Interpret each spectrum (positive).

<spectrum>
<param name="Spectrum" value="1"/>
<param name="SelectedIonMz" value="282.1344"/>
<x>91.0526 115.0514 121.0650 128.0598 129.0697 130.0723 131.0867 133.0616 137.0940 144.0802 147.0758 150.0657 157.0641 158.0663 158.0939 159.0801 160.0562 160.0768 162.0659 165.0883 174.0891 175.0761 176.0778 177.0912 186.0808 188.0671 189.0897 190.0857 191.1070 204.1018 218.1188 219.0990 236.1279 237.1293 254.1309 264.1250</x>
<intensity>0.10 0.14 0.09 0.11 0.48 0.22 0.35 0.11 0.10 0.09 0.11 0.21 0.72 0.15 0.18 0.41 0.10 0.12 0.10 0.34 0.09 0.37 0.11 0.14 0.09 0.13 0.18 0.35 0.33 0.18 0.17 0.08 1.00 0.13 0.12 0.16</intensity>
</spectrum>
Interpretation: Ion C14H20NO5+, likely [M+H]+ of C14H19NO5; structure open. Estimated probability 0.78. It comes off at 2.2 min.
Assigned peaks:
- m/z 91.0526 C7H7+
- m/z 121.0650 C8H9O+
- m/z 129.0697 C10H9+
- m/z 131.0867 C10H11+
- m/z 144.0802 C10H10N+
- m/z 157.0641 C11H9O+
- m/z 159.0801 C11H11O+
- m/z 160.0768 C10H10NO+
- m/z 175.0761 C11H11O2+
- m/z 177.0912 C11H13O2+
- m/z 189.0897 C12H13O2+ loss of C2H7NO3
- m/z 190.0857 C11H12NO2+ loss of C3H8O3
- m/z 191.1070 C12H15O2+ loss of C2H5NO3
- m/z 204.1018 C12H14NO2+ loss of C2H6O3
- m/z 218.1188 C13H16NO2+ loss of CH2O2 + H2O
- m/z 219.0990 C13H15O3+ loss of CH5NO2
- m/z 236.1279 C13H18NO3+ loss of CH2O2
- m/z 264.1250 C14H18NO4+ loss of H2O
Possible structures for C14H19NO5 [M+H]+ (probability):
- 14% COc1c(C)cc2c(c1O)C(CO)N(C=O)C(CO)C2 (in silico)
- 86% something else

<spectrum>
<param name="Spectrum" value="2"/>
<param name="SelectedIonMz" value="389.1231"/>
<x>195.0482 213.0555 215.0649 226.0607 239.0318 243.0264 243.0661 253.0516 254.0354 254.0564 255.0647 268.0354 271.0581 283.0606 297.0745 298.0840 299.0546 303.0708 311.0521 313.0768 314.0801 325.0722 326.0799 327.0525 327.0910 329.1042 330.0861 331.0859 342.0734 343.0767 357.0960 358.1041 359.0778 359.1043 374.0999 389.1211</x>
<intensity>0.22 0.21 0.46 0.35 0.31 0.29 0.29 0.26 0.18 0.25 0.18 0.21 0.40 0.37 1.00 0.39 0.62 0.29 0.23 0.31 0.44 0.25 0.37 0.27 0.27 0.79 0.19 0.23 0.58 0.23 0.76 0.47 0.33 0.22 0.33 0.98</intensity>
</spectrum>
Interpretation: Tentative composition C20H21O8+. This scan alone may not settle the call. Estimated probability 0.83. It comes off at 2.7 min.
Assigned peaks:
- m/z 195.0482 C6H11O7+
- m/z 213.0555 C13H9O3+
- m/z 243.0264 C13H7O5+
- m/z 243.0661 C14H11O4+
- m/z 253.0516 C15H9O4+
- m/z 255.0647 C15H11O4+
- m/z 271.0581 C15H11O5+
- m/z 283.0606 C16H11O5+
- m/z 297.0745 C17H13O5+ loss of C3H8O3
- m/z 299.0546 C16H11O6+ loss of C4H10O2
- m/z 311.0521 C17H11O6+ loss of C3H10O2
- m/z 325.0722 C18H13O6+ loss of C2H8O2
- m/z 327.0525 C17H11O7+ loss of C3H10O
- m/z 329.1042 C18H17O6+ loss of C2H4O2
- m/z 357.0960 C19H17O7+ loss of CH4O
- m/z 359.0778 C18H15O8+ loss of C2H6
- m/z 389.1211 C20H21O8+ (precursor)

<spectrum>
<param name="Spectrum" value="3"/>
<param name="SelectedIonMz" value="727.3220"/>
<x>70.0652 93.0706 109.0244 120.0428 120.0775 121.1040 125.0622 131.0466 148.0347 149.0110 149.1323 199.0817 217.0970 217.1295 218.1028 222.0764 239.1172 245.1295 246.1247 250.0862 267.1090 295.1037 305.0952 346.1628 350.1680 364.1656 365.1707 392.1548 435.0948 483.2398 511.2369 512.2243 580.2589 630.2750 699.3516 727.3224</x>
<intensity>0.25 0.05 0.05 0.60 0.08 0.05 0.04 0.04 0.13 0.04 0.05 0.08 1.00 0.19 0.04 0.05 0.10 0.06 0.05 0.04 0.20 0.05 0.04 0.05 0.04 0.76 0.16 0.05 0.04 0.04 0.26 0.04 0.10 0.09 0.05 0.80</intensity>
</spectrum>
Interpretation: Tentative composition C42H43N6O6+. Estimated probability 0.74. It comes off at 3.6 min.
Assigned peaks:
- m/z 70.0652 C4H8N+
- m/z 93.0706 C7H9+
- m/z 120.0775 C3H10N3O2+
- m/z 131.0466 C4H7N2O3+
- m/z 148.0347 C3H6N3O4+
- m/z 149.1323 C11H17+
- m/z 199.0817 C7H11N4O3+
- m/z 217.0970 C12H13N2O2+
- m/z 217.1295 C8H17N4O3+
- m/z 239.1172 C15H15N2O+
- m/z 245.1295 C14H17N2O2+
- m/z 246.1247 C13H16N3O2+
- m/z 267.1090 C11H15N4O4+
- m/z 295.1037 C12H15N4O5+
- m/z 630.2750 C37H36N5O5+ loss of C5H7NO
- m/z 727.3224 C42H43N6O6+ (precursor)

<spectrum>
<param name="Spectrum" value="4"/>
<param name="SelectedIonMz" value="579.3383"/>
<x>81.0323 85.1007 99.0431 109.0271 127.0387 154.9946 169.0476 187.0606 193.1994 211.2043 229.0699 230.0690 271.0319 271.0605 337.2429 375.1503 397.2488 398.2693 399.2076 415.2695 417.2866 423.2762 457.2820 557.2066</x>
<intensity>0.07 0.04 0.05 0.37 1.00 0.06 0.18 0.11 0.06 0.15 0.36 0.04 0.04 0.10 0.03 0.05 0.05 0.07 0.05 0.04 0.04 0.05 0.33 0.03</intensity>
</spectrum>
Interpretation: Tentative composition C28H51O12+. Estimated probability 0.65. It comes off at 4.0 min.
Assigned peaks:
- m/z 81.0323 C5H5O+
- m/z 85.1007 C6H13+
- m/z 99.0431 C5H7O2+
- m/z 109.0271 C6H5O2+
- m/z 127.0387 C6H7O3+
- m/z 169.0476 C8H9O4+
- m/z 187.0606 C8H11O5+
- m/z 211.2043 C14H27O+
- m/z 229.0699 C10H13O6+
- m/z 271.0319 C7H11O11+
- m/z 271.0605 C15H11O5+
- m/z 375.1503 C13H27O12+
- m/z 417.2866 C22H41O7+
- m/z 457.2820 C24H41O8+
Possible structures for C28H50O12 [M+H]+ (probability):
- 29% Ustilipid F3, CCCCCCCCCCCCCC(=O)OC1C(OC(C)=O)C(CO)OC(OCC(O)C(O)CO)C1OC(C)=O
- 71% something else

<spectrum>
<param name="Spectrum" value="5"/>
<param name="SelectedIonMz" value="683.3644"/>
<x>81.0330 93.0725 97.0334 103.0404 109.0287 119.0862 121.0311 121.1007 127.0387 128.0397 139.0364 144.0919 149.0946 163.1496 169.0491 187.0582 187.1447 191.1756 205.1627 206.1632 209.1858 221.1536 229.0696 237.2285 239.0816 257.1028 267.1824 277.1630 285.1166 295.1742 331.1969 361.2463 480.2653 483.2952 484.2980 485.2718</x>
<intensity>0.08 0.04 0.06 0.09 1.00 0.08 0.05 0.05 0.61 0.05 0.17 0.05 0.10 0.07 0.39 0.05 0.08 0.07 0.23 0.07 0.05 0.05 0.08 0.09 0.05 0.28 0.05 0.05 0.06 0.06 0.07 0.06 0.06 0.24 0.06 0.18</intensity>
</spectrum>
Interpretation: Tentative composition C35H55O13+. Estimated probability 0.79. It comes off at 4.0 min.
Assigned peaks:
- m/z 81.0330 C5H5O+
- m/z 103.0404 C4H7O3+
- m/z 109.0287 C6H5O2+
- m/z 119.0862 C9H11+
- m/z 121.1007 C9H13+
- m/z 127.0387 C6H7O3+
- m/z 149.0946 C10H13O+
- m/z 163.1496 C12H19+
- m/z 169.0491 C8H9O4+
- m/z 187.0582 C8H11O5+
- m/z 221.1536 C14H21O2+
- m/z 229.0696 C10H13O6+
- m/z 257.1028 C12H17O6+
- m/z 267.1824 C12H27O6+
- m/z 277.1630 C13H25O6+
- m/z 285.1166 C10H21O9+
- m/z 295.1742 C13H27O7+
- m/z 483.2952 C26H43O8+
- m/z 485.2718 C25H41O9+

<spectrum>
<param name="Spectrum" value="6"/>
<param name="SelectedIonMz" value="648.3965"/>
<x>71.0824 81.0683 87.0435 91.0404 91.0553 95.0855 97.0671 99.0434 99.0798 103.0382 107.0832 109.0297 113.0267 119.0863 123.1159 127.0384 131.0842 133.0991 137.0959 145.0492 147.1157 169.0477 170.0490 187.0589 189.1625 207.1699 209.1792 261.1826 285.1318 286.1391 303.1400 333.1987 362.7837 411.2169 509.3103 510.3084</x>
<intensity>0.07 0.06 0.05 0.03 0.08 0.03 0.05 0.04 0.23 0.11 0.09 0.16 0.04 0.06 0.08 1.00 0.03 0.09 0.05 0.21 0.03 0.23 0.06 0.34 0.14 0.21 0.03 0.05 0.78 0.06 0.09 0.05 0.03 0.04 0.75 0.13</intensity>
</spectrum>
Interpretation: Tentative composition C31H55N5NaO8+. The call may need more than this one scan. Estimated probability 0.72. It comes off at 4.0 min.
Assigned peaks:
- m/z 87.0435 C4H7O2+
- m/z 91.0553 C7H7+
- m/z 99.0798 C6H11O+
- m/z 103.0382 C4H7O3+
- m/z 109.0297 C6H5O2+
- m/z 119.0863 C9H11+
- m/z 137.0959 C9H13O+

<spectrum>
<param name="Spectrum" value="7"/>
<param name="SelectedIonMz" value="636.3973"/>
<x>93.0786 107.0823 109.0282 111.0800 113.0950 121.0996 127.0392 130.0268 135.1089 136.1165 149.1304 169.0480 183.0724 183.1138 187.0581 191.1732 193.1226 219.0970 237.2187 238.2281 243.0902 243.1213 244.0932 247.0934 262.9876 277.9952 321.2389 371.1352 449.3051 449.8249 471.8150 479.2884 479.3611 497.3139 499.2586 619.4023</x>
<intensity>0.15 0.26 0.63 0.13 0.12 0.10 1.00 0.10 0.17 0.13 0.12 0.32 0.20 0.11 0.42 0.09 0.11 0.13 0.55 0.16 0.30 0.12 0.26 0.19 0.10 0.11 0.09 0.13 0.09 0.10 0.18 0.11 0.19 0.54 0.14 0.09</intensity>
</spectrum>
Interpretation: Tentative composition C31H58NO12+. Estimated probability 0.53. It comes off at 4.2 min.
Assigned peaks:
- m/z 109.0282 C6H5O2+
- m/z 111.0800 C7H11O+
- m/z 113.0950 C7H13O+
- m/z 121.0996 C9H13+
- m/z 127.0392 C6H7O3+
- m/z 169.0480 C8H9O4+
- m/z 187.0581 C8H11O5+
- m/z 193.1226 C12H17O2+
- m/z 237.2187 C16H29O+
- m/z 243.1213 C12H19O5+
- m/z 321.2389 C20H33O3+
- m/z 479.2884 C23H43O10+
- m/z 479.3611 C25H51O8+

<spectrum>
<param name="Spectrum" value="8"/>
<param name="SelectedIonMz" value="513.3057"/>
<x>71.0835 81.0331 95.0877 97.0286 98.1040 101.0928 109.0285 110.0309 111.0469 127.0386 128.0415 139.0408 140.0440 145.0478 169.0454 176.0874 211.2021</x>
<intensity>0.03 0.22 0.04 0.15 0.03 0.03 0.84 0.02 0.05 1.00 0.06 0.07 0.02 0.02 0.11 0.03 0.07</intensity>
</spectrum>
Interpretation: Tentative composition C27H45O9+. Estimated probability 0.71. It comes off at 4.3 min.
Assigned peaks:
- m/z 81.0331 C5H5O+
- m/z 97.0286 C5H5O2+
- m/z 109.0285 C6H5O2+
- m/z 127.0386 C6H7O3+
- m/z 139.0408 C7H7O3+

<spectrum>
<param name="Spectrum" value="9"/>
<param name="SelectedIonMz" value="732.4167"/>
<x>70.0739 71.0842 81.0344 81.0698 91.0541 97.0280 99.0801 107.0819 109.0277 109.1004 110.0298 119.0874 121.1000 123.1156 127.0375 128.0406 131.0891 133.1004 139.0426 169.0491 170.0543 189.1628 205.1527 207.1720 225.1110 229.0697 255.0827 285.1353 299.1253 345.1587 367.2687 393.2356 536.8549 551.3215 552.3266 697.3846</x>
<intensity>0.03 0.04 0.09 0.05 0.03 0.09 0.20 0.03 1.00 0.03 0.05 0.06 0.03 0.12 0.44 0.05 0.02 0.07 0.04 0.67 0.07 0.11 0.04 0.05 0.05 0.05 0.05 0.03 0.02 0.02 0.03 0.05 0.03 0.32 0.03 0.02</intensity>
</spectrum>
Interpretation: Tentative composition C36H62NO14+. Estimated probability 0.53. It comes off at 4.5 min.
Assigned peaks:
- m/z 71.0842 C5H11+
- m/z 81.0344 C5H5O+
- m/z 81.0698 C6H9+
- m/z 97.0280 C5H5O2+
- m/z 99.0801 C6H11O+
- m/z 109.0277 C6H5O2+
- m/z 119.0874 C9H11+
- m/z 123.1156 C9H15+
- m/z 127.0375 C6H7O3+
- m/z 133.1004 C10H13+
- m/z 169.0491 C8H9O4+
- m/z 189.1628 C14H21+
- m/z 207.1720 C14H23O+
- m/z 225.1110 C12H17O4+
- m/z 229.0697 C10H13O6+
- m/z 255.0827 C19H11O+
- m/z 551.3215 C30H47O9+

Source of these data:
Acquired on: Maxis II HD Bruker q-TOF
Sample: material: 3-benzyl-2,3,6,7,8,8a-hexahydropyrrolo[1,2-a]pyrazine-1,4-dione; run type: standard
Dataset: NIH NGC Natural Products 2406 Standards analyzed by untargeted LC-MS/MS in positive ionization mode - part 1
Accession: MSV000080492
